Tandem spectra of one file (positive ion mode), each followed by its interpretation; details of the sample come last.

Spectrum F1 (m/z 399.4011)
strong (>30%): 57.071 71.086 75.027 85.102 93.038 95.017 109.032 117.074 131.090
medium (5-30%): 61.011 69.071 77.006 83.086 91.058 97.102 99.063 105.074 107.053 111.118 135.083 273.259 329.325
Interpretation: Low-mass fragments fit 111.118 C8H15+, 97.102 C7H13+, 85.102 C6H13+, 83.086 C6H11+, 71.086 C5H11+, 69.071 C5H9+. Retention time: 18.2 min. Collision energy 30.

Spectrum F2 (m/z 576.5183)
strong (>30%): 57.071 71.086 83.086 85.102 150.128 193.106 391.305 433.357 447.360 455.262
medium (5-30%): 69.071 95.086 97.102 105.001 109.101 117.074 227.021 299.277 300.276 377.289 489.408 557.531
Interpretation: Low-mass fragments fit 150.128 C10H16N+, 109.101 C8H13+, 97.102 C7H13+, 95.086 C7H11+, 85.102 C6H13+, 83.086 C6H11+, 71.086 C5H11+, 69.071 C5H9+. Retention time: 18.2 min. Collision energy 30.

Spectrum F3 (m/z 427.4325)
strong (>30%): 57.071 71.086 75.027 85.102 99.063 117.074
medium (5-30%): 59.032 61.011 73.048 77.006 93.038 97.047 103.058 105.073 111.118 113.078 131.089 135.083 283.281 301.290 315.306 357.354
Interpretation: Low-mass fragments fit 111.118 C8H15+, 85.102 C6H13+, 71.086 C5H11+. Retention time: 18.3 min. Collision energy 30.

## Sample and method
Source: Homo sapiens
Mass spectrometer: Agilent 6545 QTOF
Genotype: control (empty vector)
Material: breast cancer cells
Extract: 80% methanol
Strain: MDA-MB-231
Sample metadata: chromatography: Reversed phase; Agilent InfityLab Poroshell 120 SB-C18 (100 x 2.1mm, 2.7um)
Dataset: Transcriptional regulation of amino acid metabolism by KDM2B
